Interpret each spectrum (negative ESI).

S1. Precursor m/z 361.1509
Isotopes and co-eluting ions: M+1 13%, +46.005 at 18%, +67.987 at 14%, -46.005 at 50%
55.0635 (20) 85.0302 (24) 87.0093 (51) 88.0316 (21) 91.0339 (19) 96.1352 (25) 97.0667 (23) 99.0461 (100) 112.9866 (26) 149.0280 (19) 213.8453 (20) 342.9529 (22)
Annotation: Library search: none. Formula: undetermined. By mass alone: 97.0667 C6H9O-, 87.0093 C3H3O3-, 85.0302 C4H5O2-. It comes off at 26.0 min. Energy setting: 30.

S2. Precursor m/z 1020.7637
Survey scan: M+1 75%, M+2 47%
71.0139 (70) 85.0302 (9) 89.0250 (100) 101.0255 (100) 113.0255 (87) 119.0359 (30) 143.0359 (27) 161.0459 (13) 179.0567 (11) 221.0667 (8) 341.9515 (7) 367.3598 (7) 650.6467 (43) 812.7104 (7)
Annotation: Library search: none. Formula: undetermined. By mass alone: 89.0250 C3H5O3-, 85.0302 C4H5O2-, 71.0139 C3H3O2-. Commonly read as 89.0250 (lactate), though other structures fit. It comes off at 25.9 min. Energy setting: 30.

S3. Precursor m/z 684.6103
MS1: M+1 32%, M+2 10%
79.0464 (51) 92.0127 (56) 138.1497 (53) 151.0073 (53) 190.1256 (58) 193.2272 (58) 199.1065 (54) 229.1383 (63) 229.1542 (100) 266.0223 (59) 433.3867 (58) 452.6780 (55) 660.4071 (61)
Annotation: Tentative composition C42H83ClNO3-. This ion alone may not settle the call. Much of the strong signal is not assigned to this ion. It comes off at 26.5 min. Energy setting: 30.

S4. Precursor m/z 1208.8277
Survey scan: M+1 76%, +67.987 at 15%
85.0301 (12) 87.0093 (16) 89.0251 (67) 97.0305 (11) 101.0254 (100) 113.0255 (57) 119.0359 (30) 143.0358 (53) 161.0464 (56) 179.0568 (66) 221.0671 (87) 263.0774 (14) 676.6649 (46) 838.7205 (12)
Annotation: Tentatively CCCCCCCCCCCCCC=CC(O)C(COC1OC(COC2OC(CO)C(OC3OC(CO)C(O)C(O)C3O)C(O)C2O)C(O)C(O)C1O)NC(=O)CCCCCCCCCCCCCCCCCCCCCCCCC or a related isomer (C62H117NO18, [M+HCOO]-). Class: Sphingolipids. (p = 0.52). It comes off at 26.3 min. Energy setting: 30.
Possible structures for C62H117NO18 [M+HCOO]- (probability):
  CCCCCCCCCCCCCC=CC(O)C(COC1OC(COC2OC(CO)C(OC3OC(CO)C(O)C(O)C3O)C(O)C2O)C(O)C(O)C1O)NC(=O)CCCCCCCCCCCCCCCCCCCCCCCCC: 8%
  Gb3Cer d18:0/26:1, CCCCCCCCC=CCCCCCCCCCCCCCCCC(=O)NC(COC1OC(CO)C(OC2OC(CO)C(OC3OC(CO)C(O)C(O)C3O)C(O)C2O)C(O)C1O)C(O)CCCCCCCCCCCCCCC: 6%
  iGb3Cer d18:1/26:0, CCCCCCCCCCCCCC=CC(O)C(COC1OC(CO)C(OC2OC(CO)C(O)C(OC3OC(CO)C(O)C(O)C3O)C2O)C(O)C1O)NC(=O)CCCCCCCCCCCCCCCCCCCCCCCCC: 5%
  not listed: 81%
Fragment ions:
  85.0301 C4H5O2-
  87.0093 C3H3O3-
  89.0251 C3H5O3-
  97.0305 C5H5O2-
  101.0254 C4H5O3-
  113.0255 C5H5O3-
  119.0359 C4H7O4-
  143.0358 C6H7O4-
  161.0464 C6H9O5-
  179.0568 C6H11O6-
  221.0671 C8H13O7-
  263.0774 C10H15O8-

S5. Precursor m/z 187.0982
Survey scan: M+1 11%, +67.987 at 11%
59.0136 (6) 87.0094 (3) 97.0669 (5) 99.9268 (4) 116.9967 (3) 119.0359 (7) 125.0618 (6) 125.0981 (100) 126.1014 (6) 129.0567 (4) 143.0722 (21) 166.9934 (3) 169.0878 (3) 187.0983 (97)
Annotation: Tentative composition C9H15O4-. The call may need more than this one scan. (p = 0.71). It comes off at 26.0 min. Energy setting: 30.
Fragment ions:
  59.0136 C2H3O2-
  97.0669 C6H9O-
  119.0359 C4H7O4-
  125.0618 C7H9O2-
  125.0981 C8H13O-
  129.0567 C6H9O3-
  143.0722 C7H11O3-
  187.0983 precursor

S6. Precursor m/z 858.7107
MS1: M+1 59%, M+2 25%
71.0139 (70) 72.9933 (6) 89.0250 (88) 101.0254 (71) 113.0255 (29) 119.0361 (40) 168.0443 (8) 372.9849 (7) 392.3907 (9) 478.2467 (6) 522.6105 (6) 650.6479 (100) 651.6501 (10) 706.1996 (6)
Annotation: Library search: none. Formula: undetermined. By mass alone: 89.0250 C3H5O3-, 72.9933 C2HO3-, 71.0139 C3H3O2-. Commonly read as 89.0250 (lactate), though other structures fit. It comes off at 26.2 min. Energy setting: 30.

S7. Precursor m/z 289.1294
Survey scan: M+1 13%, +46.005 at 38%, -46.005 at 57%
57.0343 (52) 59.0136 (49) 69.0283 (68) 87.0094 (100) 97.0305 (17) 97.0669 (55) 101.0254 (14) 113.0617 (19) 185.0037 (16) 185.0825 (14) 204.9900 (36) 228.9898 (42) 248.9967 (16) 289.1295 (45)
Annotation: Tentative composition C13H21O7-. (p = 0.72). It comes off at 26.4 min. Energy setting: 30.
Fragment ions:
  57.0343 C3H5O-
  59.0136 C2H3O2-
  87.0094 C3H3O3-
  97.0305 C5H5O2-
  97.0669 C6H9O-
  101.0254 C4H5O3-
  113.0617 C6H9O2-
  185.0825 C9H13O4-
  289.1295 precursor

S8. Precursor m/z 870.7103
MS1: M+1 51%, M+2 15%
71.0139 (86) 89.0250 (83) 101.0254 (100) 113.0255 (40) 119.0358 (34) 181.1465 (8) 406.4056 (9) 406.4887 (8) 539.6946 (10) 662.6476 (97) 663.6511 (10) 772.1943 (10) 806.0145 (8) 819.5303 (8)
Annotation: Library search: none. Formula: undetermined. By mass alone: 89.0250 C3H5O3-, 71.0139 C3H3O2-. Commonly read as 89.0250 (lactate), though other structures fit. It comes off at 26.1 min. Energy setting: 30.

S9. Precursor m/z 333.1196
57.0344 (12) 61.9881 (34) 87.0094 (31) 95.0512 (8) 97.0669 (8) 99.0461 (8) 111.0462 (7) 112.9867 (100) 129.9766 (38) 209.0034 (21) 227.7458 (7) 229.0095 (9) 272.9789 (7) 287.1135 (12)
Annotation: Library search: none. Formula: undetermined. By mass alone: 87.0094 C3H3O3-, 57.0344 C3H5O-. The spectrum may be mixed. It comes off at 26.0 min. Energy setting: 30.

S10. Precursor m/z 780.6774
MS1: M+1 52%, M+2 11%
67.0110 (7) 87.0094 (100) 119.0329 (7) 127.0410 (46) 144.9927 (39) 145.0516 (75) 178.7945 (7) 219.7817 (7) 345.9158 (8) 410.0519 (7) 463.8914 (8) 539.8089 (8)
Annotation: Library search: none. Formula: undetermined. By mass alone: 127.0410 C6H7O3-, 87.0094 C3H3O3-. It comes off at 26.0 min. Energy setting: 30.

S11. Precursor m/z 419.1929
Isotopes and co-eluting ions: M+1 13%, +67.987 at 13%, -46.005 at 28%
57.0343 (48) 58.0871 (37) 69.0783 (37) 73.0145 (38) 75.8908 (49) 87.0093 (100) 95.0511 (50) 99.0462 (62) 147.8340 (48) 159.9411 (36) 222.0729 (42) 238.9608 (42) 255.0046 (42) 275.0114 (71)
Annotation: Tentative composition C19H31O10-. Much of the strong signal is not assigned to this ion. It comes off at 26.0 min. Energy setting: 30.

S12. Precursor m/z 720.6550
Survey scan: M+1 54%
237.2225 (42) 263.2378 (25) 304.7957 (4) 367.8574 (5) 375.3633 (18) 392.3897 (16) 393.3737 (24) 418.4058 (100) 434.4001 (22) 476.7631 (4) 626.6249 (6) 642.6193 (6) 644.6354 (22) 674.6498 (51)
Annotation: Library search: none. Ranked ion formulas (unconfirmed): C44H87N3O2P- (score 0.18, explains 80%). Neutral losses: CH2O2 to 674.6498. It comes off at 26.2 min. Energy setting: 30.

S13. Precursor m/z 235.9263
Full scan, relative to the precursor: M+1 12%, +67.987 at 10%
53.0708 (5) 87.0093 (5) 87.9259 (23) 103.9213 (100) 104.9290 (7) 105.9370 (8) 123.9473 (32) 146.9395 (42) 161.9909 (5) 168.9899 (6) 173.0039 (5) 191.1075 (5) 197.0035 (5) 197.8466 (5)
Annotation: Likely inorganic or metal-containing ion. (p = 0.80). It comes off at 26.3 min. Energy setting: 30.

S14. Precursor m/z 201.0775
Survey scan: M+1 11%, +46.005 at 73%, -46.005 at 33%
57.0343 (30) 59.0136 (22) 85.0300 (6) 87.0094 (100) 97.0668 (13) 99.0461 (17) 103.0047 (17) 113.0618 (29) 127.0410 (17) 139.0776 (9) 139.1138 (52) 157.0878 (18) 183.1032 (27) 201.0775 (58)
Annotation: Tentative composition C9H13O5-. (p = 0.85). It comes off at 26.3 min. Energy setting: 30.
Fragment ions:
  57.0343 C3H5O-
  59.0136 C2H3O2-
  85.0300 C4H5O2-
  87.0094 C3H3O3-
  97.0668 C6H9O-
  99.0461 C5H7O2-
  103.0047 C3H3O4-
  113.0618 C6H9O2-
  127.0410 C6H7O3-
  157.0878 C8H13O3-
  201.0775 precursor

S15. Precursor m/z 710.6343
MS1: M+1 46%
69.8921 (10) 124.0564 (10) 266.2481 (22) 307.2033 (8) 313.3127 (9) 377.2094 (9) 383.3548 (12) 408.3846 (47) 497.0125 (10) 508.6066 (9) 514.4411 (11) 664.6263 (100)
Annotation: Tentative composition C43H84NO6-. A better scan would help confirm this. (p = 0.85). It comes off at 26.1 min. Energy setting: 30.
Fragment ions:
  266.2481 C17H32NO-
  313.3127 C20H41O2-
  383.3548 C24H47O3-
  408.3846 C26H50NO2-
  664.6263 C42H82NO4-

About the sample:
Organism: Homo sapiens
Acquired on: Thermo Q Exactive Orbitrap
Extract: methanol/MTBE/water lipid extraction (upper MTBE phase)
Strain: MiaPaCa-2
Material: pancreatic cancer cells
This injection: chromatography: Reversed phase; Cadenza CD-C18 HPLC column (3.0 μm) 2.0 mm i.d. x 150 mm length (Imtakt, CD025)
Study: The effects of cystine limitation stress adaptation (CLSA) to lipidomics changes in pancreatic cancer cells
